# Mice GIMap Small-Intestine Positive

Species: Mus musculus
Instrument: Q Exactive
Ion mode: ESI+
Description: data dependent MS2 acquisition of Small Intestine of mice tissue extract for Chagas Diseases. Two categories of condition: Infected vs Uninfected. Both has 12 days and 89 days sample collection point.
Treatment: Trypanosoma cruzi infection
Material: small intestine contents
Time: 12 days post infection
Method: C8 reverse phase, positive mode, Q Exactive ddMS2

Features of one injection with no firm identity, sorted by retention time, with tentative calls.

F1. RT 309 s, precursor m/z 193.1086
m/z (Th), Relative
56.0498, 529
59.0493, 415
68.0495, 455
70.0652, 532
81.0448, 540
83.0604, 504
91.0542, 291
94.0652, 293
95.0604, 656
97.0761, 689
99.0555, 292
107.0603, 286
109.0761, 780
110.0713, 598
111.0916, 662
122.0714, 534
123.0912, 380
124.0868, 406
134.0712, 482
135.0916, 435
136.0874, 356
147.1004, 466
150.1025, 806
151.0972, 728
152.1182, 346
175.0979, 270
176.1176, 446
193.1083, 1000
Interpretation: Best ion formula, uncertain: C9H13N4O+. Another ion of the same compound would help confirm this. Confidence 0.87.
Peak formulas, by exact mass: 193.1083: C9H13N4O+ precursor; 175.0979: C9H11N4+ (H2O lost); 151.0972: C7H11N4+ (C2H2O lost); 150.1025: C8H12N3+ (HNCO lost); 136.0874: C7H10N3+ (C2H3NO lost); 135.0916: C8H11N2+ (CH2N2O lost); 134.0712: C7H8N3+ (C2H5NO lost); 124.0868: C6H10N3+ (C3H3NO lost); 123.0912: C7H11N2+ (C2H2N2O lost); 122.0714: C6H8N3+ (C3H5NO lost); 111.0916: C6H11N2+ (C3H2N2O lost); 110.0713: C5H8N3+ (C4H5NO lost); 109.0761: C6H9N2+ (C3H4N2O lost); 107.0603: C6H7N2+ (C3H6N2O lost); 99.0555: C4H7N2O+ (C5H6N2 lost); 97.0761: C5H9N2+ (C4H4N2O lost); 95.0604: C5H7N2+ (C4H6N2O lost); 94.0652: C6H8N+ (C3H5N3O lost); 91.0542: C7H7+; 83.0604: C4H7N2+; 81.0448: C4H5N2+; 70.0652: C4H8N+; 68.0495: C4H6N+; 59.0493: C3H7O+; 56.0498: C3H6N+

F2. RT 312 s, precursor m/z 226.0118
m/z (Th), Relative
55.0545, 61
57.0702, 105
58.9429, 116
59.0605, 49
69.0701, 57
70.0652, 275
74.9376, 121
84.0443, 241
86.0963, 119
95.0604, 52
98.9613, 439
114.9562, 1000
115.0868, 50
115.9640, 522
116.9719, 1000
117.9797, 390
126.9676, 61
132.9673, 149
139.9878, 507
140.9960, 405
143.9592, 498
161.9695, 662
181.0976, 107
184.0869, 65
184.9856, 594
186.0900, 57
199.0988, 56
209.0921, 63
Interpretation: Likely inorganic or metal-containing ion. Confidence 0.80.

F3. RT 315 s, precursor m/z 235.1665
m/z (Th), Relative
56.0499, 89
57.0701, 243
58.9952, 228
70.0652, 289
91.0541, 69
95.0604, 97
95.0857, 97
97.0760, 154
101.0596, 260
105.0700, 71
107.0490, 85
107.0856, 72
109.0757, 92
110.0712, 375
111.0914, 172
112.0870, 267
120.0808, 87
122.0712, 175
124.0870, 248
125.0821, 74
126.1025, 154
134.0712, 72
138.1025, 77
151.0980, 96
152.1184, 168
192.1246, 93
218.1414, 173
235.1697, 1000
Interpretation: Best ion formula, uncertain: C11H19N6+. Confidence 0.56.
Peak formulas, by exact mass: 192.1246: C9H14N5+ (C2H5N lost); 152.1184: C8H14N3+ (C3H5N3 lost); 151.0980: C7H11N4+ (C4H8N2 lost); 138.1025: C7H12N3+ (C4H7N3 lost); 134.0712: C7H8N3+; 126.1025: C6H12N3+; 125.0821: C5H9N4+; 124.0870: C6H10N3+; 122.0712: C6H8N3+; 120.0808: C8H10N+; 112.0870: C5H10N3+; 111.0914: C6H11N2+; 110.0712: C5H8N3+; 109.0757: C6H9N2+; 97.0760: C5H9N2+; 95.0857: C7H11+; 95.0604: C5H7N2+; 91.0541: C7H7+; 70.0652: C4H8N+; 57.0701: C4H9+; 56.0499: C3H6N+

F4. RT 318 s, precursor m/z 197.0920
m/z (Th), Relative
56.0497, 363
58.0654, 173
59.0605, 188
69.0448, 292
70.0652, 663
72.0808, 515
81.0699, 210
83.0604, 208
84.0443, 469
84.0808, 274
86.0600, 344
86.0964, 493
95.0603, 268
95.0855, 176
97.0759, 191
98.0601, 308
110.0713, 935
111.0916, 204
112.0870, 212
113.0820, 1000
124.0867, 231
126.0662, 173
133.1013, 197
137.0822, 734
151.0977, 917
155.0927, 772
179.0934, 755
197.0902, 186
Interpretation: Best ion formula, uncertain: C9H13N2O3+. Another ion of the same compound would help confirm this.

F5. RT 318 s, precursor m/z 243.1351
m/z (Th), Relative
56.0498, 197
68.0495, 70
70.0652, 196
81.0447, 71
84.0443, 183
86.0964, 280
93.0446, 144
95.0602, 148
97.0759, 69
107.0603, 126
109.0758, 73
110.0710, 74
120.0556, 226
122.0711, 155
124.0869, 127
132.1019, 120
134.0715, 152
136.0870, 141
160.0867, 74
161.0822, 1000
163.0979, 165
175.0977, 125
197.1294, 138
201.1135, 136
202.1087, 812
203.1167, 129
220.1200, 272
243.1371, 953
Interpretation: Tentative formulas, best first: C12H15N6+ (86% of fragment height). Under C12H15N6+: assigned ions: 202.1087 C10H12N5+, 201.1135 C11H13N4+, 175.0977 C9H11N4+, 163.0979 C8H11N4+, 161.0822 C8H9N4+, 160.0867 C9H10N3+, 136.0870 C7H10N3+, 134.0715 C7H8N3+, 124.0869 C6H10N3+, 122.0711 C6H8N3+, 120.0556 C6H6N3+, 110.0710 C5H8N3+, 109.0758 C6H9N2+, 107.0603 C6H7N2+, 97.0759 C5H9N2+, 95.0602 C5H7N2+, 93.0446 C5H5N2+, 81.0447 C4H5N2+, 70.0652 C4H8N+, 68.0495 C4H6N+, 56.0498 C3H6N+. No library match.

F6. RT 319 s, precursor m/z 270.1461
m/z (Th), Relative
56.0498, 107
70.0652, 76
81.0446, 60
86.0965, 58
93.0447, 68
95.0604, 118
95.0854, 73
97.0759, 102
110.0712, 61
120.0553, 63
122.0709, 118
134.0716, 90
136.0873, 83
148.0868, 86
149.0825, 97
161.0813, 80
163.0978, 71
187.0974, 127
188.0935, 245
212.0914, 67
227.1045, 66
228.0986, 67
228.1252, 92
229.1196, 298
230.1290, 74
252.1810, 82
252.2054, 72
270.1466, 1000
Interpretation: Best ion formula, uncertain: C13H16N7+. Another ion of the same compound would help confirm this. Confidence 0.90.
Peak formulas, by exact mass: 270.1466: C13H16N7+ precursor; 229.1196: C11H13N6+ (C2H3N lost); 228.1252: C12H14N5+ (CH2N2 lost); 228.0986: C10H10N7+ (C3H6 lost); 227.1045: C11H11N6+ (C2H5N lost); 188.0935: C9H10N5+ (C4H6N2 lost); 187.0974: C10H11N4+ (C3H5N3 lost); 163.0978: C8H11N4+; 161.0813: C8H9N4+; 149.0825: C7H9N4+; 148.0868: C8H10N3+; 136.0873: C7H10N3+; 134.0716: C7H8N3+; 122.0709: C6H8N3+; 120.0553: C6H6N3+; 110.0712: C5H8N3+; 97.0759: C5H9N2+; 95.0854: C7H11+; 95.0604: C5H7N2+; 93.0447: C5H5N2+; 86.0965: C5H12N+; 81.0446: C4H5N2+; 70.0652: C4H8N+; 56.0498: C3H6N+

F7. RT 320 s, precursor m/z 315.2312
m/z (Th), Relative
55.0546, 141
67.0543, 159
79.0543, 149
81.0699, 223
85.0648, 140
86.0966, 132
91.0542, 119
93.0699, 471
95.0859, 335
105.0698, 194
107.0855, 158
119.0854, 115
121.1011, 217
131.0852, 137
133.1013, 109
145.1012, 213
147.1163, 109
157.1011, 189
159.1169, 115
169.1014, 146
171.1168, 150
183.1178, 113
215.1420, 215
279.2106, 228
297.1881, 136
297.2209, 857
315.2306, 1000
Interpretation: Precursor loses H2O to 297.2209, 2 H2O to 279.2106. Fragments with one fitting formula: 171.1168 C13H15+, 169.1014 C13H13+, 159.1169 C12H15+, 157.1011 C12H13+, 147.1163 C11H15+, 145.1012 C11H13+, 133.1013 C10H13+, 131.0852 C10H11+, 121.1011 C9H13+, 119.0854 C9H11+, 107.0855 C8H11+, 105.0698 C8H9+, 95.0859 C7H11+, 93.0699 C7H9+, 91.0542 C7H7+, 86.0966 C5H12N+, 85.0648 C5H9O+, 81.0699 C6H9+, 79.0543 C6H7+, 67.0543 C5H7+, 55.0546 C4H7+. Possible markers: 86.0966 (leucine or isoleucine immonium). Formula: undetermined. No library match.

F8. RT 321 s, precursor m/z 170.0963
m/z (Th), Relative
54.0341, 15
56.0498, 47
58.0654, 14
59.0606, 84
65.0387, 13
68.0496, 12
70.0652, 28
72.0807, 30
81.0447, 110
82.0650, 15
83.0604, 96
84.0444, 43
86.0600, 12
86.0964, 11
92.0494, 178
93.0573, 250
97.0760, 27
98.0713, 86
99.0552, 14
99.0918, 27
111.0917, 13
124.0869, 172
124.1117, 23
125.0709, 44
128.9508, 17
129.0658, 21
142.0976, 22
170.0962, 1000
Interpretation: The ion is C12H12N+.

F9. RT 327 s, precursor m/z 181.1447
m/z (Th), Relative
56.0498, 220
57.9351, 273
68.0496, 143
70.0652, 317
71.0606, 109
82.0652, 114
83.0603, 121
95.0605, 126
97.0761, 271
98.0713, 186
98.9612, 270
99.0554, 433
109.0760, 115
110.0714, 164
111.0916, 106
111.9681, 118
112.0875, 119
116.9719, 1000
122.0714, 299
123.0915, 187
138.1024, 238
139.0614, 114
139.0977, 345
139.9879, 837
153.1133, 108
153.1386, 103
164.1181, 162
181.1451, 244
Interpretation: Best ion formula, uncertain: C9H17N4+. Confidence 0.68.
Peak formulas, by exact mass: 181.1451: C9H17N4+ precursor; 164.1181: C9H14N3+ (NH3 lost); 153.1133: C7H13N4+ (C2H4 lost); 139.0977: C6H11N4+ (C3H6 lost); 138.1024: C7H12N3+ (C2H5N lost); 123.0915: C7H11N2+ (C2H6N2 lost); 122.0714: C6H8N3+ (C3H9N lost); 112.0875: C5H10N3+ (C4H7N lost); 111.0916: C6H11N2+ (C3H6N2 lost); 110.0714: C5H8N3+ (C4H9N lost); 109.0760: C6H9N2+ (C3H8N2 lost); 98.0713: C4H8N3+ (C5H9N lost); 97.0761: C5H9N2+ (C4H8N2 lost); 95.0605: C5H7N2+ (C4H10N2 lost); 83.0603: C4H7N2+ (C5H10N2 lost); 82.0652: C5H8N+ (C4H9N3 lost); 71.0606: C3H7N2+; 70.0652: C4H8N+; 68.0496: C4H6N+; 56.0498: C3H6N+

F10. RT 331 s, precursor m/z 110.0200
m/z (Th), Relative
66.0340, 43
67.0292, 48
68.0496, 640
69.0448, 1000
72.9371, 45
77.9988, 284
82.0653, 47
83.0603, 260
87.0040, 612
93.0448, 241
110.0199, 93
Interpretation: Formula: undetermined. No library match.

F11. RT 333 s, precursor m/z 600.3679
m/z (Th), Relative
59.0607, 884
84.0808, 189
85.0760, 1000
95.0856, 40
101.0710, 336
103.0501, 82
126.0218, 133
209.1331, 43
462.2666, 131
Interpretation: Fragments with one fitting formula: 103.0501 C3H7N2O2+, 101.0710 C4H9N2O+, 85.0760 C4H9N2+, 84.0808 C5H10N+, 59.0607 C2H7N2+. Possible markers: 84.0808 (lysine or pipecolate immonium). Formula: undetermined. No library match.

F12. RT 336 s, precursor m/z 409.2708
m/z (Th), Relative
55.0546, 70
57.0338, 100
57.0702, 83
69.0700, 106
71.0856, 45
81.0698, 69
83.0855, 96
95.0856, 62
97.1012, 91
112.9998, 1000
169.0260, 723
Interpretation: C20H42O6P+; most likely C20H41O6P as [M+H]+. No structure assigned. Confidence 0.90.
Chance of each structure for C20H41O6P [M+H]+: CCCCCCCCCCCCCCCC1OCC(COP(=O)(O)OC)O1 (in silico): 0.19; none of these: 0.81
Peak formulas, by exact mass: 169.0260: C4H10O5P+; 112.9998: CH6O4P+; 97.1012: C7H13+; 95.0856: C7H11+; 83.0855: C6H11+; 81.0698: C6H9+; 71.0856: C5H11+; 69.0700: C5H9+; 57.0702: C4H9+; 57.0338: C3H5O+; 55.0546: C4H7+

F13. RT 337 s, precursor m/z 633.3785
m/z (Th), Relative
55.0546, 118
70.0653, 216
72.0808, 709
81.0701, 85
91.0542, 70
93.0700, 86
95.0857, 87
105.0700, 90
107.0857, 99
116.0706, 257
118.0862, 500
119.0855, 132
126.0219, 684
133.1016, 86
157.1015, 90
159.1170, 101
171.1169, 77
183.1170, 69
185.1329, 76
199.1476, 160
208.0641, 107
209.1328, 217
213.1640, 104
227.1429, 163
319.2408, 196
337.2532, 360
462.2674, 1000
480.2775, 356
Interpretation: Best ion formula, uncertain: C31H57N2O9S+. Confidence 0.62.
Peak formulas, by exact mass: 337.2532: C24H33O+; 319.2408: C16H35N2O2S+; 227.1429: C16H19O+; 213.1640: C16H21+; 208.0641: C7H14NO4S+; 199.1476: C15H19+; 185.1329: C14H17+; 183.1170: C14H15+; 171.1169: C13H15+; 159.1170: C12H15+; 157.1015: C12H13+; 133.1016: C10H13+; 126.0219: C2H8NO3S+; 119.0855: C9H11+; 118.0862: C5H12NO2+; 116.0706: C5H10NO2+; 107.0857: C8H11+; 105.0700: C8H9+; 95.0857: C7H11+; 93.0700: C7H9+; 91.0542: C7H7+; 81.0701: C6H9+; 72.0808: C4H10N+; 70.0653: C4H8N+; 55.0546: C4H7+

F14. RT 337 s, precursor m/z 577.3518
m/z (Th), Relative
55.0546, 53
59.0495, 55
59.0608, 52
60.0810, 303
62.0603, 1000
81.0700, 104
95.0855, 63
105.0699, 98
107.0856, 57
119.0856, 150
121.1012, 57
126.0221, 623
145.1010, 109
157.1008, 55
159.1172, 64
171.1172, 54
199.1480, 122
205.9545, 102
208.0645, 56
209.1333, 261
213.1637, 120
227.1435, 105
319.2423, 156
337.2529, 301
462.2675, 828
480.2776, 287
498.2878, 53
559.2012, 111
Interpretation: Best ion formula, uncertain: C28H53N2O8S+. Confidence 0.69.
Chance of each structure for C28H49NO8S [M+NH4]+: CC(CCC(=O)NCCS(=O)(=O)O)C1CCC2C3C(O)CC4CC(OCCO)CCC4(C)C3CC(O)C12C (in silico): 0.12; none of these: 0.88
Peak formulas, by exact mass: 498.2878: C26H44NO6S+ (C2H9NO2 lost); 480.2776: C26H42NO5S+ (C2H11NO3 lost); 462.2675: C26H40NO4S+; 337.2529: C16H37N2O3S+; 319.2423: C16H35N2O2S+; 227.1435: C16H19O+; 213.1637: C16H21+; 209.1333: C16H17+; 208.0645: C7H14NO4S+; 199.1480: C15H19+; 171.1172: C13H15+; 159.1172: C12H15+; 157.1008: C12H13+; 145.1010: C11H13+; 126.0221: C2H8NO3S+; 121.1012: C9H13+; 119.0856: C9H11+; 107.0856: C8H11+; 105.0699: C8H9+; 95.0855: C7H11+; 81.0700: C6H9+; 62.0603: C2H8NO+; 60.0810: C3H10N+; 59.0608: C2H7N2+; 59.0495: C3H7O+; 55.0546: C4H7+

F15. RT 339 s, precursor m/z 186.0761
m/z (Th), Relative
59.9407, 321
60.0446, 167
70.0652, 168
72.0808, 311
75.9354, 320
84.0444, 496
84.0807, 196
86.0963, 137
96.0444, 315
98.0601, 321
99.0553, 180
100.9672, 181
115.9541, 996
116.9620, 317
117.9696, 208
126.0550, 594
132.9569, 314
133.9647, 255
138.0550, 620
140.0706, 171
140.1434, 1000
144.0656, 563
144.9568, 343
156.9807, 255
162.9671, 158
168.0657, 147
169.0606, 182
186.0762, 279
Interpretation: The ion is C8H12NO4+.
